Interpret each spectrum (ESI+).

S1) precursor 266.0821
139.0220(0.06) [C7H7OS+], 166.0305(0.24) [C8H8NOS+], 178.0642(0.05) [C13H8N+ loss of H8O3S], 206.0610(0.22) [C11H12NOS+ loss of C2H4O2], 234.0538(0.22), 235.0577(0.05), 252.0656(1.00) [C12H14NO3S+ loss of CH2], 253.0694(0.10), 254.0654(0.05)
Assignment: Likely formula C13H15NO3S ([M+H]+, ion C13H16NO3S+). Retention time: 5.6 min.

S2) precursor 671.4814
335.2198(0.28), 336.2203(0.05), 337.2311(0.13) [C18H34NaO4+], 337.2697(0.06), 338.2399(0.05), 365.1122(0.05), 391.2387(0.07), 393.2556(0.06) [C21H38NaO5+], 671.4827(1.00) [C39H68NaO7+ (precursor)]
Assignment: Ion formula probably C39H68NaO7+. Retention time: 9.6 min.

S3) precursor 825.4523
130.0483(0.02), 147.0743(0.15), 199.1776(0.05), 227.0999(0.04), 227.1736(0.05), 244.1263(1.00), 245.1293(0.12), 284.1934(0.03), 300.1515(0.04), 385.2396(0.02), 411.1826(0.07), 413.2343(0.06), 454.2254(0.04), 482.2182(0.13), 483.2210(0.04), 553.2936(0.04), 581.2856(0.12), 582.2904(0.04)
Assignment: Tentatively Davunetide, CCC(C)C(NC(=O)C(CO)NC(=O)C(NC(=O)C1CCCN1C(=O)C(C)NC(=O)C(N)CC(N)=O)C(C)C)C(=O)N1CCCC1C(=O)NC(CCC(N)=O)C(=O)O or a related isomer (C36H60N10O12, [M+H]+). Retention time: 4.2 min.
Structure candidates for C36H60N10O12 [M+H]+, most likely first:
  0.68 Davunetide, CCC(C)C(NC(=O)C(CO)NC(=O)C(NC(=O)C1CCCN1C(=O)C(C)NC(=O)C(N)CC(N)=O)C(C)C)C(=O)N1CCCC1C(=O)NC(CCC(N)=O)C(=O)O
  0.32 none of these

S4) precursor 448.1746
135.0779(0.11) [C9H11O+], 140.9990(0.18) [C6H5O2S+], 155.0140(0.22) [C7H7O2S+], 163.0730(0.57) [C10H11O2+], 164.0811(0.35), 165.0856(0.07), 180.1010(0.13) [C10H14NO2+], 181.1078(0.07) [C7H17O5+], 192.1001(0.08) [C11H14NO2+], 197.0609(0.97), 198.0647(0.15), 204.1012(0.08) [C12H14NO2+], 206.1151(1.00) [C12H16NO2+], 207.1203(0.16), 211.0766(0.15), 250.1050(0.08) [C13H16NO4+], 392.1129(0.20) [C19H22NO6S+ loss of C4H8], 448.1748(0.13) [C23H30NO6S+ (precursor)]
Assignment: Ion formula probably C23H30NO6S+. A better scan would help confirm this. Retention time: 5.8 min.

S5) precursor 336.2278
100.0752(0.03), 107.0491(0.23) [C7H7O+], 108.0533(0.04), 149.0172(0.02), 149.0594(0.10) [C9H9O2+], 169.0130(0.03), 171.1507(0.03), 206.1173(1.00) [C12H16NO2+], 207.1182(0.11), 319.1958(0.05), 336.2276(0.15) [C18H30N3O3+ (precursor)]
Assignment: Likely formula C18H29N3O3 ([M+H]+, ion C18H30N3O3+). A better scan would help confirm this. Retention time: 1.6 min.
Structure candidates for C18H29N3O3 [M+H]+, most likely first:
  0.20 CC(=O)NCCCCNCCCNC(=O)CCc1ccc(O)cc1 (in silico)
  0.80 none of these

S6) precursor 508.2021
85.0287(0.02), 97.0288(0.02), 103.0521(0.01), 107.0501(0.02), 120.0807(1.00) [C8H10N+], 121.0837(0.10), 131.0503(0.04), 145.0488(0.06) [C6H9O4+], 149.0599(0.07) [C9H9O2+], 150.0601(0.02), 163.0586(0.02), 165.1022(0.02), 166.0855(0.95) [C9H12NO2+], 167.0878(0.12)
Assignment: Ion formula probably C21H34NO13+. Another ion of the same compound would help confirm this. Retention time: 0.5 min.

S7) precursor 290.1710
72.0816(0.03), 74.0605(0.09) [C3H8NO+], 84.0466(0.05), 84.0803(0.10) [C5H10N+], 100.0749(0.07) [C5H10NO+], 101.0705(0.19) [C4H9N2O+], 109.0289(0.06) [C6H5O2+], 111.0904(0.04), 118.0864(0.23) [C5H12NO2+], 120.0783(0.05), 127.0382(0.07) [C6H7O3+], 127.0842(0.04) [C6H11N2O+], 129.1012(0.09) [C6H13N2O+], 143.1184(0.08) [C7H15N2O+], 145.0967(1.00) [C6H13N2O2+], 146.0994(0.07), 173.0886(0.07), 189.1230(0.13) [C8H17N2O3+]
Assignment: Tentatively Thr-Ala-Val, CC(NC(=O)C(N)C(C)O)C(=O)NC(C(=O)O)C(C)C or a related isomer (C12H23N3O5, [M+H]+). Class: Carboxylic acids and derivatives. Retention time: 0.5 min.
Structure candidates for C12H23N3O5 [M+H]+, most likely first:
  0.52 Thr-Ala-Val, CC(NC(=O)C(N)C(C)O)C(=O)NC(C(=O)O)C(C)C
  0.48 none of these

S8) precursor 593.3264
343.1613(1.00), 344.1665(0.38), 345.1708(0.06), 466.2290(0.06) [C26H32N3O5+], 467.2342(0.06) [C30H31N2O3+], 468.2427(0.05) [C26H34N3O5+], 469.2494(0.04) [C30H33N2O3+], 470.2553(0.01), 591.3111(0.20), 593.3245(0.08) [C33H45N4O6+ (precursor)]
Assignment: Ion formula probably C33H45N4O6+. A better scan would help confirm this. Retention time: 4.2 min.
Structure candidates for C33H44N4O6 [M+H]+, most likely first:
  0.09 CCC1=C(C)C(=O)NC1CC1=NC(=Cc2[nH]c(CC3NC(=O)C(CC)C3C)c(C)c2CCC(=O)O)C(CCC(=O)O)=C1C (in silico)
  0.03 CCC=C(C)C(Cc1[nH]c(C=C2N=C(CC3NC(=O)C(C)=C3CC)C(C)=C2CCC(=O)O)c(CCC(=O)O)c1C)NC=O
  0.88 none of these

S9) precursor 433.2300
86.0965(0.95) [C5H12N+], 100.0759(0.22) [C5H10NO+], 105.0661(0.86) [C3H9N2O2+], 132.1013(0.28) [C6H14NO2+], 145.0969(0.70) [C6H13N2O2+], 148.0604(0.67) [C5H10NO4+], 155.0816(0.53) [C7H11N2O2+], 173.0920(0.33) [C7H13N2O3+], 181.0600(0.36) [C8H9N2O3+], 187.1436(1.00) [C9H19N2O2+], 188.1011(0.23) [C7H14N3O3+], 197.1280(0.24) [C10H17N2O2+], 199.0716(0.21) [C8H11N2O4+], 215.1371(0.22) [C10H19N2O3+], 216.0967(0.58) [C8H14N3O4+], 219.1337(0.25) [C9H19N2O4+], 261.1444(0.91), 268.1651(0.34) [C13H22N3O3+]
Assignment: Likely formula C18H32N4O8 ([M+H]+, ion C18H33N4O8+). Retention time: 0.9 min.
Structure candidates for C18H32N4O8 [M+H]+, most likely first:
  0.14 CC(C)CC(NC(=O)C(NC(=O)C(C)N)C(C)O)C(=O)NC(CCC(=O)O)C(=O)O (in silico)
  0.86 none of these

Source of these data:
Species: Mus musculus
Acquired on: impact
Method: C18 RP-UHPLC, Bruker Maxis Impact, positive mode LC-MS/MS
